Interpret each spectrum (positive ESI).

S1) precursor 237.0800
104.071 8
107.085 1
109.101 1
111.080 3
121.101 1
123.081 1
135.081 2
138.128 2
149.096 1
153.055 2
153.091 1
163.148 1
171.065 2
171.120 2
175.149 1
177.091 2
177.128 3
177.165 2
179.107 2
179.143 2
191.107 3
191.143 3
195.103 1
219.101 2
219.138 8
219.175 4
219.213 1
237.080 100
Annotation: Low-mass fragments fit 149.096 C10H13O+, 135.081 C9H11O+, 123.081 C8H11O+, 121.101 C9H13+, 111.080 C7H11O+, 107.085 C8H11+. Eluted at 6.8 min.

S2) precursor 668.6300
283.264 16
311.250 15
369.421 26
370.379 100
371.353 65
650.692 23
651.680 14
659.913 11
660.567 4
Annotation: Formula candidates: C40H82N3O4+, score 0.11. Eluted at 28.3 min.

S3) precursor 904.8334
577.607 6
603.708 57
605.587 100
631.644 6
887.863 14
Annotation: Ion formula probably C57H110NO6+. Estimated probability 0.63. Eluted at 28.5 min.
Fragment ions: 605.587 C40H77O3+

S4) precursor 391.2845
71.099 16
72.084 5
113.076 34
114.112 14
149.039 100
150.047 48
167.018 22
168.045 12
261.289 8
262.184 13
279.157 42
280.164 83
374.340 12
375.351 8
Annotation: C24H39O4+; most likely C24H38O4 as [M+H]+. No structure assigned. Eluted at 7.2 min.

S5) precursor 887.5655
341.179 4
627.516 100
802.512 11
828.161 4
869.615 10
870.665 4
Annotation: Ion formula probably C52H80NaO10+. Estimated probability 0.57. Eluted at 17.0 min.
Fragment ions: 627.516 C44H67O2+

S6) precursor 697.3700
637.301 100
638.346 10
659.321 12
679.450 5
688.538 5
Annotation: Formula candidates: C38H53N2O10+, score 0.10. Eluted at 8.0 min.

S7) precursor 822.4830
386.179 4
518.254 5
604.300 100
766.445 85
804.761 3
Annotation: Ion formula probably C48H69KN3O6+. Another ion of the same compound would help confirm this. Eluted at 14.3 min.

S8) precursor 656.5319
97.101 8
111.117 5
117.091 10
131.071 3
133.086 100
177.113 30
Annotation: [M+NH4]+ of C34H70O10; a weak lead is CCCCCCCCCCCCCCCCOCCOCCOCCOCCOCCOCCOCCOCCOCCO or something close to it. Class: Organooxygen compounds. Estimated probability 0.63. Eluted at 10.1 min.
Fragment ions: 97.101 C7H13+; 111.117 C8H15+; 117.091 C6H13O2+
Structure candidates for C34H70O10 [M+NH4]+, most likely first: CCCCCCCCCCCCCCCCOCCOCCOCCOCCOCCOCCOCCOCCOCCO (0.63); something else (0.37)

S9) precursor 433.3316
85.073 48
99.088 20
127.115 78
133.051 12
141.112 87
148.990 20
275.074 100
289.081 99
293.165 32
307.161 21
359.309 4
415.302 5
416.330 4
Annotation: Ion formula probably C27H45O4+. This scan alone may not settle the call. Much of the strong signal is not assigned to this ion. Eluted at 12.8 min.

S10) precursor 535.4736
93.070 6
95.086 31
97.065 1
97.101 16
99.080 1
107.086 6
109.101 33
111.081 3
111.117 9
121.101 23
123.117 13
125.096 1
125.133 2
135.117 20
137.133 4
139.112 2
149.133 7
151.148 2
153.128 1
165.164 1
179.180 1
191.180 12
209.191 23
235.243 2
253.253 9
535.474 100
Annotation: Ion formula probably C34H63O4+. Eluted at 13.6 min.
Fragment ions: 93.070 C7H9+; 95.086 C7H11+; 97.065 C6H9O+; 97.101 C7H13+; 99.080 C6H11O+; 107.086 C8H11+; 109.101 C8H13+; 111.081 C7H11O+; 111.117 C8H15+; 121.101 C9H13+; 123.117 C9H15+; 125.096 C8H13O+; 125.133 C9H17+; 135.117 C10H15+; 137.133 C10H17+; 139.112 C9H15O+; 149.133 C11H17+; 151.148 C11H19+; 153.128 C10H17O+; 191.180 C14H23+; 209.191 C14H25O+; 235.243 C17H31+; 253.253 C17H33O+; 535.474 C34H63O4+ precursor

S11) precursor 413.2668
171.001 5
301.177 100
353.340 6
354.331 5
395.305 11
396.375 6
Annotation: C24H38NaO4+; most likely C24H38O4 as [M+Na]+. No structure assigned. Class: Phenol esters. Estimated probability 0.74. Eluted at 10.0 min.
Fragment ions: 301.177 C17H26NaO3+ (loss of C7H12O)

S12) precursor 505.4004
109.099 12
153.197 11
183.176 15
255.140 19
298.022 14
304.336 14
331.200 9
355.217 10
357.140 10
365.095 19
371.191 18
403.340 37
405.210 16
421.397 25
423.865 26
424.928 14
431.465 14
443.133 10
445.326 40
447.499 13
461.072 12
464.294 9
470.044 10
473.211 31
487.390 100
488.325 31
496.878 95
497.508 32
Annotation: Ion formula probably C30H53N2O4+. Eluted at 13.1 min.

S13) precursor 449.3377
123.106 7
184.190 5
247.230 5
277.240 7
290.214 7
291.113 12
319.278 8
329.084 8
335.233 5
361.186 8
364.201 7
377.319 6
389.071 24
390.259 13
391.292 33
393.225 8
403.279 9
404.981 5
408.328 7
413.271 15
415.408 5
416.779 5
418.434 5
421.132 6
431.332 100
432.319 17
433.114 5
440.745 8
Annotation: Ion formula probably C26H45N2O4+. Eluted at 10.2 min.

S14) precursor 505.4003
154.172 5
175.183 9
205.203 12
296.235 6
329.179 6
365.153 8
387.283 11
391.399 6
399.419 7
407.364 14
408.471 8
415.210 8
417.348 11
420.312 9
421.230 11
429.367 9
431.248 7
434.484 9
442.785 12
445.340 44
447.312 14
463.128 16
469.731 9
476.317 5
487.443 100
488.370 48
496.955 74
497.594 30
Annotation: Ion formula probably C30H53N2O4+. Much of the strong signal is not assigned to this ion. Eluted at 12.6 min.

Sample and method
MS platform: LTQ Velos ETD
Run type: pooled QC
Method: lipidomics LC-MS/MS positive mode
Title: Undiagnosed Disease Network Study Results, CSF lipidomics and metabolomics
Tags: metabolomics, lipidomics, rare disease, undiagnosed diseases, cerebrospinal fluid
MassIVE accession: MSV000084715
